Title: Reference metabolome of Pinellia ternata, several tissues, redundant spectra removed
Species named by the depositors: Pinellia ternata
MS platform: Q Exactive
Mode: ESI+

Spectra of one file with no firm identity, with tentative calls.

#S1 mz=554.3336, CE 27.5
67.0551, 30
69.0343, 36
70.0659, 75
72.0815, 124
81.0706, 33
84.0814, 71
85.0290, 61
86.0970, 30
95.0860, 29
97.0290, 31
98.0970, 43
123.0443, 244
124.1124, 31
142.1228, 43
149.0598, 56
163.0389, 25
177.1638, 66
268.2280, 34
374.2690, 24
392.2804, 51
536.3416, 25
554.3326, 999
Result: Tentative composition C29H48NO9+.
Assigned peaks: 554.3326: C29H48NO9+ (precursor) | 392.2804: C23H38NO4+ | 374.2690: C23H36NO3+ | 268.2280: C16H30NO2+ | 177.1638: C13H21+ | 163.0389: C9H7O3+ | 149.0598: C9H9O2+ | 142.1228: C8H16NO+ | 124.1124: C8H14N+ | 123.0443: C7H7O2+ | 98.0970: C6H12N+ | 97.0290: C5H5O2+ | 95.0860: C7H11+ | 86.0970: C5H12N+ | 85.0290: C4H5O2+ | 84.0814: C5H10N+ | 81.0706: C6H9+ | 72.0815: C4H10N+ | 70.0659: C4H8N+ | 69.0343: C4H5O+ | 67.0551: C5H7+

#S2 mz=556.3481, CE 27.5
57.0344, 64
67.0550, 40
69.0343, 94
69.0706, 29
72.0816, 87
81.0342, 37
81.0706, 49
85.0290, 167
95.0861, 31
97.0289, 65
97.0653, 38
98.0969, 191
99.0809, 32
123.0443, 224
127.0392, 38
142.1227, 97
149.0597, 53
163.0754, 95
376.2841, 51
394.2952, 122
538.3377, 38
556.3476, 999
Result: Tentative composition C29H50NO9+.
Assigned peaks: 556.3476: C29H50NO9+ (precursor) | 538.3377: C29H48NO8+ (loss of H2O) | 394.2952: C23H40NO4+ | 376.2841: C23H38NO3+ | 163.0754: C10H11O2+ | 149.0597: C9H9O2+ | 142.1227: C8H16NO+ | 127.0392: C6H7O3+ | 123.0443: C7H7O2+ | 99.0809: C6H11O+ | 98.0969: C6H12N+ | 97.0653: C6H9O+ | 97.0289: C5H5O2+ | 95.0861: C7H11+ | 85.0290: C4H5O2+ | 81.0706: C6H9+ | 81.0342: C5H5O+ | 72.0816: C4H10N+ | 69.0706: C5H9+ | 69.0343: C4H5O+ | 67.0550: C5H7+ | 57.0344: C3H5O+

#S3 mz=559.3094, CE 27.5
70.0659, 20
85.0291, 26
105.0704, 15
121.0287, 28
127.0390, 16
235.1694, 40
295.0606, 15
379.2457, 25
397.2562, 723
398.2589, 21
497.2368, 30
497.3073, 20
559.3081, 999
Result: Tentative composition C26H48NaO11+.
Assigned peaks: 559.3081: C26H48NaO11+ (precursor) | 397.2562: C20H38NaO6+ | 235.1694: C15H23O2+

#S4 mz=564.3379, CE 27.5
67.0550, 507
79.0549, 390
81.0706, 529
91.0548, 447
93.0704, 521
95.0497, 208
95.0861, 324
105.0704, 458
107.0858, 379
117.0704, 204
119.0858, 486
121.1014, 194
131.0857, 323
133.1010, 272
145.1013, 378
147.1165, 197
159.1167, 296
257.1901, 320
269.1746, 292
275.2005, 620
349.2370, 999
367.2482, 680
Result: Likely formula C27H46O11 ([M+NH4]+, ion C27H50NO11+).
Assigned peaks: 367.2482: C21H35O5+ | 275.2005: C18H27O2+ | 269.1746: C15H25O4+ | 257.1901: C18H25O+ | 159.1167: C12H15+ | 147.1165: C11H15+ | 145.1013: C11H13+ | 133.1010: C10H13+ | 131.0857: C10H11+ | 121.1014: C9H13+ | 119.0858: C9H11+ | 117.0704: C9H9+ | 107.0858: C8H11+ | 105.0704: C8H9+ | 95.0861: C7H11+ | 95.0497: C6H7O+ | 93.0704: C7H9+ | 91.0548: C7H7+ | 81.0706: C6H9+ | 79.0549: C6H7+ | 67.0550: C5H7+

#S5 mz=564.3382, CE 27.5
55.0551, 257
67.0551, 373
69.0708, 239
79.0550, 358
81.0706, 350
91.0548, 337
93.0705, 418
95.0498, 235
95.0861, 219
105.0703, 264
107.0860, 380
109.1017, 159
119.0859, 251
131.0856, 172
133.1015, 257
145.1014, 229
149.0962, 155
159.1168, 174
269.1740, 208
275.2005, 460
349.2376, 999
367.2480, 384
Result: Likely formula C27H46O11 ([M+NH4]+, ion C27H50NO11+).
Assigned peaks: 367.2480: C21H35O5+ | 275.2005: C18H27O2+ | 159.1168: C12H15+ | 149.0962: C10H13O+ | 145.1014: C11H13+ | 133.1015: C10H13+ | 131.0856: C10H11+ | 119.0859: C9H11+ | 109.1017: C8H13+ | 107.0860: C8H11+ | 105.0703: C8H9+ | 95.0861: C7H11+ | 95.0498: C6H7O+ | 93.0705: C7H9+ | 91.0548: C7H7+ | 81.0706: C6H9+ | 79.0550: C6H7+ | 69.0708: C5H9+ | 67.0551: C5H7+ | 55.0551: C4H7+

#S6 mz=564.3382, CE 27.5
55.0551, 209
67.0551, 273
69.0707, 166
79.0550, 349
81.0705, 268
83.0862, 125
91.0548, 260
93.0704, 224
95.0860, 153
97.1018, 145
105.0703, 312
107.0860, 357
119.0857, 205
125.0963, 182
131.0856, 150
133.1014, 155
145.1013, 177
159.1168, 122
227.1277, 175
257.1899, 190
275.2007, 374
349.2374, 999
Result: Likely formula C27H46O11 ([M+NH4]+, ion C27H50NO11+).
Assigned peaks: 275.2007: C18H27O2+ | 257.1899: C18H25O+ | 227.1277: C12H19O4+ | 159.1168: C12H15+ | 145.1013: C11H13+ | 133.1014: C10H13+ | 131.0856: C10H11+ | 125.0963: C8H13O+ | 119.0857: C9H11+ | 107.0860: C8H11+ | 105.0703: C8H9+ | 97.1018: C7H13+ | 95.0860: C7H11+ | 93.0704: C7H9+ | 91.0548: C7H7+ | 83.0862: C6H11+ | 81.0705: C6H9+ | 79.0550: C6H7+ | 69.0707: C5H9+ | 67.0551: C5H7+ | 55.0551: C4H7+

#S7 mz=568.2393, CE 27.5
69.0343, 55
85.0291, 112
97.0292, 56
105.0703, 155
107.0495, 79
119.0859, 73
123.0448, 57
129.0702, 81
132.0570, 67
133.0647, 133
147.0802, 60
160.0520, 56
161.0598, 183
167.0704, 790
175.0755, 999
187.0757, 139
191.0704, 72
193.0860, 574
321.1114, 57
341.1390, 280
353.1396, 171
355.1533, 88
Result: Tentatively COc1cc(C2Oc3c(OC)cc(C=CCO)cc3C2COC2OC(CO)C(O)C(O)C2O)cc(OC)c1O or a related isomer (C27H34O12, [M+NH4]+).
Assigned peaks: 355.1533: C21H23O5+ | 341.1390: C20H21O5+ | 193.0860: C11H13O3+ | 191.0704: C11H11O3+ | 187.0757: C12H11O2+ | 175.0755: C11H11O2+ | 167.0704: C9H11O3+ | 161.0598: C10H9O2+ | 147.0802: C10H11O+ | 133.0647: C9H9O+ | 129.0702: C10H9+ | 123.0448: C7H7O2+ | 119.0859: C9H11+ | 107.0495: C7H7O+ | 105.0703: C8H9+ | 97.0292: C5H5O2+ | 85.0291: C4H5O2+ | 69.0343: C4H5O+

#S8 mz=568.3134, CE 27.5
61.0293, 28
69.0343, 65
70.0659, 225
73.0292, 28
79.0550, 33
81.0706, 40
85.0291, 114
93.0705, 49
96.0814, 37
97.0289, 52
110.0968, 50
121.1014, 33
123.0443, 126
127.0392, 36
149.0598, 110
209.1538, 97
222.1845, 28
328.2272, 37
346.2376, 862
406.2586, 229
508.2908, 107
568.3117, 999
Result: Small ions: 123.0443 C7H7O2+, 110.0968 C7H12N+, 97.0289 C5H5O2+, 93.0705 C7H9+. No formula scored well. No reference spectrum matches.

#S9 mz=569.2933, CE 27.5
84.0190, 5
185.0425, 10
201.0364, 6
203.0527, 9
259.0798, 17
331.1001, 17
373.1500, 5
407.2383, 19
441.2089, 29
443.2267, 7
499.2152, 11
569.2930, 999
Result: Likely formula C27H46O11 ([M+Na]+, ion C27H46NaO11+).
Assigned peaks: 569.2930: C27H46NaO11+ (precursor) | 499.2152: C22H36NaO11+ (loss of C5H10) | 441.2089: C20H34NaO9+ | 373.1500: C17H25O9+ | 331.1001: C12H20NaO9+ | 259.0798: C9H16NaO7+ | 203.0527: C6H12NaO6+ | 201.0364: C6H10NaO6+ | 185.0425: C6H10NaO5+

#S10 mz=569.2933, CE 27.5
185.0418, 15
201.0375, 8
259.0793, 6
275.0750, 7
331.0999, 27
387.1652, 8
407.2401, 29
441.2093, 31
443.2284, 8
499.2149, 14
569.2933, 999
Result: Likely formula C27H46O11 ([M+Na]+, ion C27H46NaO11+).
Assigned peaks: 569.2933: C27H46NaO11+ (precursor) | 499.2149: C22H36NaO11+ (loss of C5H10) | 443.2284: C22H35O9+ | 441.2093: C20H34NaO9+ | 407.2401: C21H36NaO6+ | 387.1652: C18H27O9+ | 331.0999: C12H20NaO9+ | 275.0750: C9H16NaO8+ | 259.0793: C9H16NaO7+ | 201.0375: C6H10NaO6+ | 185.0418: C6H10NaO5+

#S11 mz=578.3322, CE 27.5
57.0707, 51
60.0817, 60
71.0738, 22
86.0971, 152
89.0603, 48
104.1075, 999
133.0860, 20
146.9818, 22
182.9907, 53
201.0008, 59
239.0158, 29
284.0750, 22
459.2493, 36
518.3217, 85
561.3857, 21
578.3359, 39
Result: Small ions: 104.1075 C5H14NO+, 86.0971 C5H12N+. Possible markers: 104.1075 (choline), 86.0971 (leucine or isoleucine immonium). No formula scored well. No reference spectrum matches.

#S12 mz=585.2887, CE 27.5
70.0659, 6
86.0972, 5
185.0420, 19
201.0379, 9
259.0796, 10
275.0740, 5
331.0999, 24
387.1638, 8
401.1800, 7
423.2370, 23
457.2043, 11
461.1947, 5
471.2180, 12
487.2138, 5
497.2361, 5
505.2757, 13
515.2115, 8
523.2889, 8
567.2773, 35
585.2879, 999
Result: Precursor loses H2O to 567.2773, C6H10O5 to 423.2370. No formula scored well. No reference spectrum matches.

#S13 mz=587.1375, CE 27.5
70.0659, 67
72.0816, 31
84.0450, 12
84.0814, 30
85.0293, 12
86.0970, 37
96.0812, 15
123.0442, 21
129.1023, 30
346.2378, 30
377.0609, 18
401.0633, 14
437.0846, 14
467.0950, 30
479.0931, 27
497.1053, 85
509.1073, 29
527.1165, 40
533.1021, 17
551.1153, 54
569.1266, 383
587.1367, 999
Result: Precursor loses H2O to 569.1266, C2H4O2 to 527.1165. Small ions: 129.1023 C6H13N2O+, 123.0442 C7H7O2+, 86.0970 C5H12N+, 84.0814 C5H10N+. No formula scored well. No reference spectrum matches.

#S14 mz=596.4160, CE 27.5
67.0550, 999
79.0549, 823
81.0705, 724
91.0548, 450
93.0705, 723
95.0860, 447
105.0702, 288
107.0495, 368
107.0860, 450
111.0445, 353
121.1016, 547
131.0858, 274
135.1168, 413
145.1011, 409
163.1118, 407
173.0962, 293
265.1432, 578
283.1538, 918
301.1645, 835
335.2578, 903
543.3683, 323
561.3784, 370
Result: Tentative composition C33H58NO8+.
Assigned peaks: 561.3784: C33H53O7+ (loss of H2O + NH3) | 543.3683: C33H51O6+ (loss of 2 H2O + NH3) | 335.2578: C21H35O3+ | 301.1645: C15H25O6+ | 283.1538: C15H23O5+ | 265.1432: C15H21O4+ | 173.0962: C12H13O+ | 163.1118: C11H15O+ | 145.1011: C11H13+ | 135.1168: C10H15+ | 131.0858: C10H11+ | 121.1016: C9H13+ | 111.0445: C6H7O2+ | 107.0860: C8H11+ | 107.0495: C7H7O+ | 105.0702: C8H9+ | 95.0860: C7H11+ | 93.0705: C7H9+ | 91.0548: C7H7+ | 81.0705: C6H9+ | 79.0549: C6H7+ | 67.0550: C5H7+

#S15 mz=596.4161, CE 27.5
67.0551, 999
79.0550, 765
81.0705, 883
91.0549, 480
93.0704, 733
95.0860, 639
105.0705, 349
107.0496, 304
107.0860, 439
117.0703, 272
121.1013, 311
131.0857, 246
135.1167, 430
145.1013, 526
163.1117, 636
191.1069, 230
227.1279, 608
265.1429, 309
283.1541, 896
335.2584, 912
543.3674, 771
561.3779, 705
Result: Tentative composition C33H58NO8+.
Assigned peaks: 561.3779: C33H53O7+ (loss of H2O + NH3) | 543.3674: C33H51O6+ (loss of 2 H2O + NH3) | 335.2584: C21H35O3+ | 283.1541: C15H23O5+ | 265.1429: C15H21O4+ | 227.1279: C12H19O4+ | 191.1069: C12H15O2+ | 163.1117: C11H15O+ | 145.1013: C11H13+ | 135.1167: C10H15+ | 131.0857: C10H11+ | 121.1013: C9H13+ | 117.0703: C9H9+ | 107.0860: C8H11+ | 107.0496: C7H7O+ | 105.0705: C8H9+ | 95.0860: C7H11+ | 93.0704: C7H9+ | 91.0549: C7H7+ | 81.0705: C6H9+ | 79.0550: C6H7+ | 67.0551: C5H7+
